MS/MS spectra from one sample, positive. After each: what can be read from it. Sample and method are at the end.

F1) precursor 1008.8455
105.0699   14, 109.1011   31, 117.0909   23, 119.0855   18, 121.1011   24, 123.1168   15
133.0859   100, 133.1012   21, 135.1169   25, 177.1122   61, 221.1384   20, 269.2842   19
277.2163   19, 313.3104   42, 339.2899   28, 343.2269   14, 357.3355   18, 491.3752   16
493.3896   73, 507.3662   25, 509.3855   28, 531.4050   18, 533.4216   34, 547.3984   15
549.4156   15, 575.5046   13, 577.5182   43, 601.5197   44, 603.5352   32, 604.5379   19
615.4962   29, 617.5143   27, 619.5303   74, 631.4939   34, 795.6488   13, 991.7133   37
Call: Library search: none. No confident formula. By mass alone: 135.1169 C10H15+, 123.1168 C9H15+, 121.1011 C9H13+, 119.0855 C9H11+, 117.0909 C6H13O2+, 109.1011 C8H13+, 105.0699 C8H9+. The spectrum may be mixed. RT = 8.7 min CE 35.

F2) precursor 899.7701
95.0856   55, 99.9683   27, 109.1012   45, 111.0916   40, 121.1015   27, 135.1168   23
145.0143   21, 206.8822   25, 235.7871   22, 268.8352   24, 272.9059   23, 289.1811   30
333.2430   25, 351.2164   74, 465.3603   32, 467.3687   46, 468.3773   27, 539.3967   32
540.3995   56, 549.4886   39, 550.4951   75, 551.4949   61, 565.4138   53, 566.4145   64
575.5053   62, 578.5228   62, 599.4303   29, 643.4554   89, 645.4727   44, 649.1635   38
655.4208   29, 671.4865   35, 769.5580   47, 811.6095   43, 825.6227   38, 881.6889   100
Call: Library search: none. No confident formula. By mass alone: 135.1168 C10H15+, 121.1015 C9H13+, 111.0916 C6H11N2+, 109.1012 C8H13+, 95.0856 C7H11+. The spectrum may be mixed. RT = 8.7 min CE 35.

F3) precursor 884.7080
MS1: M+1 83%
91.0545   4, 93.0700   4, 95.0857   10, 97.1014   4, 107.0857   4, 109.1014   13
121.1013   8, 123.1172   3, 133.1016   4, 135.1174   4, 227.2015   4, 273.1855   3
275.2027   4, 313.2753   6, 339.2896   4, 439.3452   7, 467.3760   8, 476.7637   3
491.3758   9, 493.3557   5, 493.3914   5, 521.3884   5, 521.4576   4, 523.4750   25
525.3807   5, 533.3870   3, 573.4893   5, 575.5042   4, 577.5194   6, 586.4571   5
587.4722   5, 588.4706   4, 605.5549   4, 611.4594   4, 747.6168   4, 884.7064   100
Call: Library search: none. No confident formula. By mass alone: 135.1174 C10H15+, 123.1172 C9H15+, 121.1013 C9H13+, 109.1014 C8H13+, 107.0857 C8H11+, 97.1014 C7H13+, 95.0857 C7H11+, 93.0700 C7H9+, 91.0545 C7H7+. RT = 8.6 min CE 35.

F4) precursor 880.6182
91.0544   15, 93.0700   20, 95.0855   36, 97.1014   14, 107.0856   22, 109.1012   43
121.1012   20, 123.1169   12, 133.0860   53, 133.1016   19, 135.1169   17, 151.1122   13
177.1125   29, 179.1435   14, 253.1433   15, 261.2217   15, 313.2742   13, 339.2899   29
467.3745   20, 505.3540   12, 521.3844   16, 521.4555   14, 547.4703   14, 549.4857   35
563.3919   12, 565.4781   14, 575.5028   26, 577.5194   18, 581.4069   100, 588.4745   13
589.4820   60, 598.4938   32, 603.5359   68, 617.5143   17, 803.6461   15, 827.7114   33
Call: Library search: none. No confident formula. By mass alone: 151.1122 C10H15O+, 135.1169 C10H15+, 123.1169 C9H15+, 121.1012 C9H13+, 109.1012 C8H13+, 107.0856 C8H11+, 97.1014 C7H13+, 95.0855 C7H11+, 93.0700 C7H9+, 91.0544 C7H7+. The spectrum may be mixed. RT = 8.7 min CE 35.

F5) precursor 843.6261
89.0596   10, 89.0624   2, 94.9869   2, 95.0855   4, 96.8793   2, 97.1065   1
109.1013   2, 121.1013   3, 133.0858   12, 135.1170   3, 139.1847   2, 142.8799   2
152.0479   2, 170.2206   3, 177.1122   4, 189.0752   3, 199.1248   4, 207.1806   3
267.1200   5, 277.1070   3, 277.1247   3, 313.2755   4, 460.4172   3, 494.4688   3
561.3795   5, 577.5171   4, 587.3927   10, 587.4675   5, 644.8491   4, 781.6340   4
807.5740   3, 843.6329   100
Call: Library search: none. No confident formula. By mass alone: 135.1170 C10H15+, 121.1013 C9H13+, 109.1013 C8H13+, 95.0855 C7H11+, 89.0596 C4H9O2+. The spectrum may be mixed. RT = 8.6 min CE 35.

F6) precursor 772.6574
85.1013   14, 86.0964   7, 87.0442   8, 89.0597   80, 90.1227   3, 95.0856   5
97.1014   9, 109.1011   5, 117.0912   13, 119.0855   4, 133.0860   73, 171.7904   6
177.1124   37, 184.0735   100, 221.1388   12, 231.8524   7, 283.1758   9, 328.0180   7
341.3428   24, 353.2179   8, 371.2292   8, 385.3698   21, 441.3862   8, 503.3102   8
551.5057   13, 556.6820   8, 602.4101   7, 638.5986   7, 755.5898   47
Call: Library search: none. No confident formula. By mass alone: 117.0912 C6H13O2+, 97.1014 C7H13+, 95.0856 C7H11+, 89.0597 C4H9O2+, 87.0442 C4H7O2+, 86.0964 C5H12N+, 85.1013 C6H13+. RT = 8.7 min CE 35.

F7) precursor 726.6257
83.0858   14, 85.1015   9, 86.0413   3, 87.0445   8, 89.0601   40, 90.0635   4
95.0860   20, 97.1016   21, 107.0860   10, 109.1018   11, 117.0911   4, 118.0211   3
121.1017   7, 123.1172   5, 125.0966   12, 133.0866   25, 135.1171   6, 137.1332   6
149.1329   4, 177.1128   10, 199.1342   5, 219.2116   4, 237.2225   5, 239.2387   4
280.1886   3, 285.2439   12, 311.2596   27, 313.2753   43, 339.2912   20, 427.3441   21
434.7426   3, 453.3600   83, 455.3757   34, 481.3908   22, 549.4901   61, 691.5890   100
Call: Tentative composition C43H84NO7+. The spectrum may be mixed. RT = 8.5 min CE 35.
Peak formulas, by exact mass: 83.0858 = C6H11+; 85.1015 = C6H13+; 87.0445 = C4H7O2+; 95.0860 = C7H11+; 97.1016 = C7H13+; 107.0860 = C8H11+; 109.1018 = C8H13+; 121.1017 = C9H13+; 123.1172 = C9H15+; 125.0966 = C8H13O+; 135.1171 = C10H15+; 137.1332 = C10H17+; 149.1329 = C11H17+; 311.2596 = C19H35O3+; 313.2753 = C19H37O3+; 339.2912 = C24H37N+•; 481.3908 = C29H53O5+; 549.4901 = C35H65O4+; 691.5890 = C43H79O6+ (H2O + NH3 lost)

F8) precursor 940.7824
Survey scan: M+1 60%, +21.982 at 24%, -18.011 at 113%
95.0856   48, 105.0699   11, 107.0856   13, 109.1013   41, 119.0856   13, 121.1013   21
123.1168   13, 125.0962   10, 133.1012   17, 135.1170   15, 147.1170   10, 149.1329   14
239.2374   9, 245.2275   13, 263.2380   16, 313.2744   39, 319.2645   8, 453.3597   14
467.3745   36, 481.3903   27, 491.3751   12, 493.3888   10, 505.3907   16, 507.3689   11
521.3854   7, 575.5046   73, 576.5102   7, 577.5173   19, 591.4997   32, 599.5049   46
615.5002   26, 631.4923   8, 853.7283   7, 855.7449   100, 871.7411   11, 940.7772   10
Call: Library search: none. No confident formula. By mass alone: 149.1329 C11H17+, 147.1170 C11H15+, 135.1170 C10H15+, 125.0962 C8H13O+, 123.1168 C9H15+, 121.1013 C9H13+, 119.0856 C9H11+, 109.1013 C8H13+, 107.0856 C8H11+, 105.0699 C8H9+, 95.0856 C7H11+. RT = 8.7 min CE 35.

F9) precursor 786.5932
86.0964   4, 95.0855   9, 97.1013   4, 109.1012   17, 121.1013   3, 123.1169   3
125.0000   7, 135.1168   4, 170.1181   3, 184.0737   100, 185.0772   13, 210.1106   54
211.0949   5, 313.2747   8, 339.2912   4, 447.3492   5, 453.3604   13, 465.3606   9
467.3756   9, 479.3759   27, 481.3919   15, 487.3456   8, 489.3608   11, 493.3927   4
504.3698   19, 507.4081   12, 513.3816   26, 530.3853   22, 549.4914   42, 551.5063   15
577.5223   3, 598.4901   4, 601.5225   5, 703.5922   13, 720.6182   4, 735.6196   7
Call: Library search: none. No confident formula. By mass alone: 109.1012 C8H13+, 95.0855 C7H11+. The spectrum may be mixed. RT = 8.5 min CE 35.

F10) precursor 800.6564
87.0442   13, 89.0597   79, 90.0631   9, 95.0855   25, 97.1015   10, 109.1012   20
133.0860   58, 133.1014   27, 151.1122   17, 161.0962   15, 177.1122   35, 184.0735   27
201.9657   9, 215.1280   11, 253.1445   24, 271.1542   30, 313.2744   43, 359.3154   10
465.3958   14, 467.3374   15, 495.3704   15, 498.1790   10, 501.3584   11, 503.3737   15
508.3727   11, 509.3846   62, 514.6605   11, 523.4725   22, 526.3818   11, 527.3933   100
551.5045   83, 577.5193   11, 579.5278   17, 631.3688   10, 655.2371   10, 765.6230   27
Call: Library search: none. No confident formula. By mass alone: 151.1122 C10H15O+, 109.1012 C8H13+, 97.1015 C7H13+, 95.0855 C7H11+, 89.0597 C4H9O2+, 87.0442 C4H7O2+. The spectrum may be mixed. RT = 8.5 min CE 35.

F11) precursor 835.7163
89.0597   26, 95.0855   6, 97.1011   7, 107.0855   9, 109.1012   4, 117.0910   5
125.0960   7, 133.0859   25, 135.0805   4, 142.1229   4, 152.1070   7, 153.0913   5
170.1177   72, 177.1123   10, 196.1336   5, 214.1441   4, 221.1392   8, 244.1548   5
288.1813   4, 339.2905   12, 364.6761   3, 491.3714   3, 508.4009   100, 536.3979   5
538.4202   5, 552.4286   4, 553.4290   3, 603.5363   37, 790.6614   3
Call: Tentative composition C50H95N2O7+. The spectrum may be mixed. RT = 8.6 min CE 35.
Peak formulas, by exact mass: 95.0855 = C7H11+; 97.1011 = C7H13+; 107.0855 = C8H11+; 109.1012 = C8H13+; 117.0910 = C6H13O2+; 125.0960 = C8H13O+; 142.1229 = C8H16NO+; 152.1070 = C9H14NO+; 153.0913 = C9H13O2+; 170.1177 = C9H16NO2+; 196.1336 = C11H18NO2+; 214.1441 = C11H20NO3+; 244.1548 = C12H22NO4+; 339.2905 = C21H39O3+; 508.4009 = C30H54NO5+; 603.5363 = C39H71O4+

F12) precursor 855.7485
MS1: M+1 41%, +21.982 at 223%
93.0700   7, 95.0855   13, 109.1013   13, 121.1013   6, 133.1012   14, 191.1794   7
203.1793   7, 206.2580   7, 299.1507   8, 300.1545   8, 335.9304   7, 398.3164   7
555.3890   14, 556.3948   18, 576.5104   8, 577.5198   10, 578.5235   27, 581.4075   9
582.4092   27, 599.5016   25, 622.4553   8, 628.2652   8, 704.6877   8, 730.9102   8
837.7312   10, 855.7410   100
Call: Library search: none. No confident formula. By mass alone: 121.1013 C9H13+, 109.1013 C8H13+, 95.0855 C7H11+, 93.0700 C7H9+. RT = 8.7 min CE 35.

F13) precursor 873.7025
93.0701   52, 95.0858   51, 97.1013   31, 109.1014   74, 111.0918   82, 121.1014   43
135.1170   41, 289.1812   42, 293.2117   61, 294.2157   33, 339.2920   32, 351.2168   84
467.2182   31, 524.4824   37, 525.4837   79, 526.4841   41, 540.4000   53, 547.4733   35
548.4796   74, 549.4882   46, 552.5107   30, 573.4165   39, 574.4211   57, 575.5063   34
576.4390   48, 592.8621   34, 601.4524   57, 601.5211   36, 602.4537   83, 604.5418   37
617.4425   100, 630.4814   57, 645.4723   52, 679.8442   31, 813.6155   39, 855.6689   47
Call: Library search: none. No confident formula. By mass alone: 135.1170 C10H15+, 121.1014 C9H13+, 111.0918 C6H11N2+, 109.1014 C8H13+, 97.1013 C7H13+, 95.0858 C7H11+, 93.0701 C7H9+. RT = 8.6 min CE 35.

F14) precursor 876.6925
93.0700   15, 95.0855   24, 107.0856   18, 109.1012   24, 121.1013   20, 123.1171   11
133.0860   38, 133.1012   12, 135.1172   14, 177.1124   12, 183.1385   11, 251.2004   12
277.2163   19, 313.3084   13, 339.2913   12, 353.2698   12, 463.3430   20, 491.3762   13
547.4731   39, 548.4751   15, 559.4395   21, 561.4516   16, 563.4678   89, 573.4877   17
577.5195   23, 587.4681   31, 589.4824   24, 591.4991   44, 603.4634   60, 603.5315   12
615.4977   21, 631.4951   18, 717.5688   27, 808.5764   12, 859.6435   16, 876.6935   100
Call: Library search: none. No confident formula. By mass alone: 135.1172 C10H15+, 123.1171 C9H15+, 121.1013 C9H13+, 109.1012 C8H13+, 107.0856 C8H11+, 95.0855 C7H11+, 93.0700 C7H9+. RT = 8.5 min CE 35.

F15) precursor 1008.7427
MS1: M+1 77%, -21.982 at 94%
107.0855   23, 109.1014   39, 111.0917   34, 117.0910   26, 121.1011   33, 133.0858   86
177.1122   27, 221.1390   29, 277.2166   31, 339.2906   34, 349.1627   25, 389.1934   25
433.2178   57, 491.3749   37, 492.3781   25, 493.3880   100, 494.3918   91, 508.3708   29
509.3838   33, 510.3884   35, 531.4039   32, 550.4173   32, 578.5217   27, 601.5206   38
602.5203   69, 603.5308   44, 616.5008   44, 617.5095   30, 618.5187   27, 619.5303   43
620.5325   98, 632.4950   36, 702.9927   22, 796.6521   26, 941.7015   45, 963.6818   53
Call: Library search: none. No confident formula. Losses from the precursor: C2H7N to 963.6818. By mass alone: 121.1011 C9H13+, 117.0910 C6H13O2+, 111.0917 C6H11N2+, 109.1014 C8H13+, 107.0855 C8H11+. RT = 8.6 min CE 35.

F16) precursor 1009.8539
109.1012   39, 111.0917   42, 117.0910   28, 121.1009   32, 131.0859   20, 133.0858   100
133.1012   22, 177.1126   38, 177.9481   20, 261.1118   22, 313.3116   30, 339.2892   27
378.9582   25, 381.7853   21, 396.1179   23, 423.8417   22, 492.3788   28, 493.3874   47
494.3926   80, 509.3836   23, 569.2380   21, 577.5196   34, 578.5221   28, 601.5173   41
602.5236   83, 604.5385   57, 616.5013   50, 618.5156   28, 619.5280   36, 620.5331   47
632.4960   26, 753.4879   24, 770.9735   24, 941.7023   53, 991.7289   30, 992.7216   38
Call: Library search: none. No confident formula. By mass alone: 131.0859 C10H11+, 121.1009 C9H13+, 117.0910 C6H13O2+, 111.0917 C6H11N2+, 109.1012 C8H13+. The spectrum may be mixed. RT = 8.7 min CE 35.

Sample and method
Species: Homo sapiens
Mass spectrometer: Obitrap ID-X Tribrid
Sample metadata: material: tibial bone; clinical group: deceased body donor; time: 2-10 days (fresh, pre-placement); method: reversed-phase C18, positive ESI, lipidomics; decomposition stage: Fresh
Study: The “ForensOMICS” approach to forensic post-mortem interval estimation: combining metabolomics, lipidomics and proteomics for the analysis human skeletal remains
